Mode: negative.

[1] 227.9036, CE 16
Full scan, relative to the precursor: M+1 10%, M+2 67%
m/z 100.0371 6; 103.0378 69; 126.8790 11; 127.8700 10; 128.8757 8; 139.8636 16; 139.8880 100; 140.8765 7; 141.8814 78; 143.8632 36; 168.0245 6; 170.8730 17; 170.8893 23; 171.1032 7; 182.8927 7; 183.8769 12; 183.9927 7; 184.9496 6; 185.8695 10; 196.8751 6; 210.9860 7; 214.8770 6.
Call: Likely inorganic or metal-containing ion. A better scan would help confirm this. Retention time: 119 s.

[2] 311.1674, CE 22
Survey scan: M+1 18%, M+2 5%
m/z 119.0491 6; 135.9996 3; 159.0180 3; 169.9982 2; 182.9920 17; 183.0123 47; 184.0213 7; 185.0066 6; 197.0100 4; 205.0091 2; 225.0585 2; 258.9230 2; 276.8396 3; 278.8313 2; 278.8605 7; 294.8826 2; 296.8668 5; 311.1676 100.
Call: Ion C17H27O3S-, likely [M-H]- of C17H28O3S; structure open. Retention time: 884 s.

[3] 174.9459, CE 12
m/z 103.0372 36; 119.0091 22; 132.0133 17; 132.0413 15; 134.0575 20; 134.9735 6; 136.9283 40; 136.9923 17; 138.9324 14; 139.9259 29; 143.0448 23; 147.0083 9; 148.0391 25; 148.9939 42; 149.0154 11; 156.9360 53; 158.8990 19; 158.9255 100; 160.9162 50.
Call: Mass differences fit H2O to 156.9360. No confident formula. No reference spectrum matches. Retention time: 861 s.

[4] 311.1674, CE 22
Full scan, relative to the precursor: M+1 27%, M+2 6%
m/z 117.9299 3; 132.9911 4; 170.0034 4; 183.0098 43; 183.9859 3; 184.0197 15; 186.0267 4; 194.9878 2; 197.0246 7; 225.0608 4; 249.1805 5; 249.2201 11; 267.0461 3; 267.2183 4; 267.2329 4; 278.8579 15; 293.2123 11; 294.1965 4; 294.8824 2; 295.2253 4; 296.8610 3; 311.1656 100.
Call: Ion C17H27O3S-, likely [M-H]- of C17H28O3S; structure open. Retention time: 827 s.

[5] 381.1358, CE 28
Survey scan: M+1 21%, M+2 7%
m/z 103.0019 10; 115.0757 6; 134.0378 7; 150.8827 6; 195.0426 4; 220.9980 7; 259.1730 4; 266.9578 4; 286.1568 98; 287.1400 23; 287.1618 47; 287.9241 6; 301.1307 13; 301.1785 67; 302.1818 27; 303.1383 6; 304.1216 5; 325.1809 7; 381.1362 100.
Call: Mass differences fit SO3 to 301.1785. No confident formula. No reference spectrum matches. Retention time: 903 s.

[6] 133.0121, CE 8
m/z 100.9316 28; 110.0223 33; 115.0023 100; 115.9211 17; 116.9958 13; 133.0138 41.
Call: Mass differences fit H2O to 115.0023. No confident formula. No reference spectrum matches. Retention time: 775 s.

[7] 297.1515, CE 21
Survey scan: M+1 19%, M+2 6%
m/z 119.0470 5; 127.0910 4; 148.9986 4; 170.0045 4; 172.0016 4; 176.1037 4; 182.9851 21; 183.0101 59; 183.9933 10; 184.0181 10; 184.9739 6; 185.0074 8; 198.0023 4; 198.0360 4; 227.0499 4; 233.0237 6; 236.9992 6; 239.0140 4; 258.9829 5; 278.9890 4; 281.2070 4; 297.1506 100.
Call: Ion C16H25O3S-, likely [M-H]- of C16H26O3S; structure open. A better scan would help confirm this. Retention time: 770 s.
Possible structures for C16H26O3S [M-H]- (probability): 4-decylbenzenesulfonic acid, CCCCCCCCCCc1ccc(S(=O)(=O)O)cc1: 16% | not listed: 84%
Assigned peaks: 297.1506 = C16H25O3S- precursor | 184.0181 = C8H8O3S-• | 183.0101 = C8H7O3S-

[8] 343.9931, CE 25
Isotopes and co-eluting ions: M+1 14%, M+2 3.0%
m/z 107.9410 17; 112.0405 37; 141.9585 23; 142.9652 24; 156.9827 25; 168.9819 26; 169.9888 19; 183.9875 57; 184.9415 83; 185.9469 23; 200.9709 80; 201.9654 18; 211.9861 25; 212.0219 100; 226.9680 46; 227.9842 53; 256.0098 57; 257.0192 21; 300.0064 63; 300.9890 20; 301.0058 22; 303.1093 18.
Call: Formula candidates: C7H11N3O9PS- (83% of fragment height). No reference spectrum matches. Retention time: 843 s.

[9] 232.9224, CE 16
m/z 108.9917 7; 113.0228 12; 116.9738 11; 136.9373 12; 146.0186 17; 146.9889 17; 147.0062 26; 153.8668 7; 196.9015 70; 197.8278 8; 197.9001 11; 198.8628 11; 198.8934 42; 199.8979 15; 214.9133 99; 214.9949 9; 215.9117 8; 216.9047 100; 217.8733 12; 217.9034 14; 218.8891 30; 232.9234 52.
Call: Likely inorganic or metal-containing ion. Retention time: 929 s.

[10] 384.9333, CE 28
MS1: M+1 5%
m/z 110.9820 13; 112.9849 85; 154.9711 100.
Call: Likely inorganic or metal-containing ion. Retention time: 480 s.

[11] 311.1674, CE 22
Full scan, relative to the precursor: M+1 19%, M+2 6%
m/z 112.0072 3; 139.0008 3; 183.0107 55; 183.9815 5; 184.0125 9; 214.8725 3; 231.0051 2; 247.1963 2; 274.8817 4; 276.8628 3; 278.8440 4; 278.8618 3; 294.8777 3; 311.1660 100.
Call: Ion C17H27O3S-, likely [M-H]- of C17H28O3S; structure open. A better scan would help confirm this. Retention time: 949 s.
Possible structures for C17H28O3S [M-H]- (probability): 4-undecylbenzenesulfonic acid, CCCCCCCCCCCc1ccc(S(=O)(=O)O)cc1: 16% | 4-undecan-3-ylbenzenesulfonic acid, CCCCCCCCC(CC)c1ccc(S(=O)(=O)O)cc1: 3% | not listed: 81%
Assigned peaks: 311.1660 = C17H27O3S- precursor | 183.0107 = C8H7O3S-

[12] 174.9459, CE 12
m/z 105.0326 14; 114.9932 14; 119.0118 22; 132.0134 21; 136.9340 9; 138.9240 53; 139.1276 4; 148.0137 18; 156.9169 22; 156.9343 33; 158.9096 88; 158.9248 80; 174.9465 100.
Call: Mass differences fit H2O to 156.9343, 2 H2O to 138.9240. No confident formula. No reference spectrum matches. Retention time: 826 s.

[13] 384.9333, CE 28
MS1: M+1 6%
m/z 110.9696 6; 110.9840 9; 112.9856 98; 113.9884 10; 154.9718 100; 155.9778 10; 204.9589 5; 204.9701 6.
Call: Likely inorganic or metal-containing ion. Retention time: 501 s.

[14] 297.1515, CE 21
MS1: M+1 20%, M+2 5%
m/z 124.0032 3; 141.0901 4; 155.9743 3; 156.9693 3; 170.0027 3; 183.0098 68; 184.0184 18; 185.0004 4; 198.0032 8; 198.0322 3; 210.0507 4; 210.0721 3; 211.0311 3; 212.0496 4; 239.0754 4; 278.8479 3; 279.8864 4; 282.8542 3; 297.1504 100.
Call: Formula candidates: C16H25O3S- (43% of fragment height). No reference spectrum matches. Retention time: 861 s.

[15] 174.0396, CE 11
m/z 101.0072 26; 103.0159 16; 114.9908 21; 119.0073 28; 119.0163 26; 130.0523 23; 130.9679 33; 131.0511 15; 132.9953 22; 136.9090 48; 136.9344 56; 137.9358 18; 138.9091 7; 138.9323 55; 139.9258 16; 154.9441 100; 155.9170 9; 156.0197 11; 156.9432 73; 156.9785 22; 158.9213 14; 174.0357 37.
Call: Best ion formula, uncertain: C6H8NO5-. Some main peaks are unassigned, so the spectrum may be mixed. Retention time: 985 s.

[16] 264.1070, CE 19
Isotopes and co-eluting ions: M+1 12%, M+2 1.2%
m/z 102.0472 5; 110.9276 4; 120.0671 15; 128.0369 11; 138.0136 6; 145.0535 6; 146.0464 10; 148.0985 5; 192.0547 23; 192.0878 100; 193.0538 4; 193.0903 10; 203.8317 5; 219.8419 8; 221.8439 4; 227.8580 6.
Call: Best ion formula, uncertain: C10H18NO7-. This ion alone may not settle the call. Retention time: 114 s.

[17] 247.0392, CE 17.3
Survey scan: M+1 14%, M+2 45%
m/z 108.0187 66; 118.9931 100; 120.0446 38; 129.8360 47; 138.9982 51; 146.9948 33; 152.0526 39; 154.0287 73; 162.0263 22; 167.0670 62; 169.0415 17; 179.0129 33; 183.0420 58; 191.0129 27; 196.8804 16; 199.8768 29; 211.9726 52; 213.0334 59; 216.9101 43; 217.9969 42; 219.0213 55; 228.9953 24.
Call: No confident formula. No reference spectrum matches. Retention time: 935 s.

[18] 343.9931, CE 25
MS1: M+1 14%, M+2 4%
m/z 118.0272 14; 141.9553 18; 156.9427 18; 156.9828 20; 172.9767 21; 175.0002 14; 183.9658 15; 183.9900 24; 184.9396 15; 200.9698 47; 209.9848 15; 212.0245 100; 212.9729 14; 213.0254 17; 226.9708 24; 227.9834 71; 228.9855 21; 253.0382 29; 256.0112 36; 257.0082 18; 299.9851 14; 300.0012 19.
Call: Formula candidates: C7H11N3O9PS- (74% of fragment height). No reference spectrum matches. Retention time: 959 s.

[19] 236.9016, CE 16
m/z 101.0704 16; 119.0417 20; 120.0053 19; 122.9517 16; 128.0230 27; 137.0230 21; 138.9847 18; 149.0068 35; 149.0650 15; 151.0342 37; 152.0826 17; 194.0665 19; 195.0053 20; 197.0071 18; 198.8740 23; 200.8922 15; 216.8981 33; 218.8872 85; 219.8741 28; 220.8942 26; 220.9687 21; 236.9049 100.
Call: Mass differences fit NH3 to 219.8741. No confident formula. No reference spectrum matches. Retention time: 916 s.

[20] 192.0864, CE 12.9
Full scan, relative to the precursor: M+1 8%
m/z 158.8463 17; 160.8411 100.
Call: Best ion formula, uncertain: C7H14NO5-. Some main peaks are unassigned, so the spectrum may be mixed. Retention time: 116 s.

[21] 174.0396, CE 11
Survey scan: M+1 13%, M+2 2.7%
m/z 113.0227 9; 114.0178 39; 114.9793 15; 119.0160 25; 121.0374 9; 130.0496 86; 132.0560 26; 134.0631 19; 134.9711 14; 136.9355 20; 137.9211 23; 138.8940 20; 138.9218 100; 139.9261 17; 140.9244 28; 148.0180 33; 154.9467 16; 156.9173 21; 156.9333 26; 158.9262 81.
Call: Best ion formula, uncertain: C6H8NO5-. A better scan would help confirm this. Some main peaks are unassigned, so the spectrum may be mixed. Retention time: 874 s.

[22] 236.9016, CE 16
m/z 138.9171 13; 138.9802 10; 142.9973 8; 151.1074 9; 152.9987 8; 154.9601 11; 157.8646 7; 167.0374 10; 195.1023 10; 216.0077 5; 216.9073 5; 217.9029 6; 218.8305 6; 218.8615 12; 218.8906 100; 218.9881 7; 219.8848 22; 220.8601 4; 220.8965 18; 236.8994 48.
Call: Mass differences fit H2O to 218.8906. No confident formula. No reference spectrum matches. Retention time: 874 s.

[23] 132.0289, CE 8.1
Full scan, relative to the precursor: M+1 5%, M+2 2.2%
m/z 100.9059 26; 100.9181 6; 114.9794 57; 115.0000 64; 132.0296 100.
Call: Best ion formula, uncertain: C4H6NO4-. Retention time: 185 s.

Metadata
Species: Homo sapiens
Instrument: Agilent 6550 QTOF
Study design: Case-control metabolomics of follicular fluid from women undergoing IVF, comparing women with unexplained infertility to controls whose male partners had abnormal semen parameters. Samples were analysed by HILIC and reversed-phase LC-MS/MS in positive and negative modes.
Preparation in this study: Chloroform-methanol (2:1) extraction split into aqueous and organic fractions, reconstituted in methanol-water with reserpine internal standard; HILIC and RPLC on Agilent 6550 Q-TOF, positive and negative ionization.
Material: follicular fluid
Method: HILIC negative mode
Sample: sample source: Follicular fluid; fertility status: Control
Study: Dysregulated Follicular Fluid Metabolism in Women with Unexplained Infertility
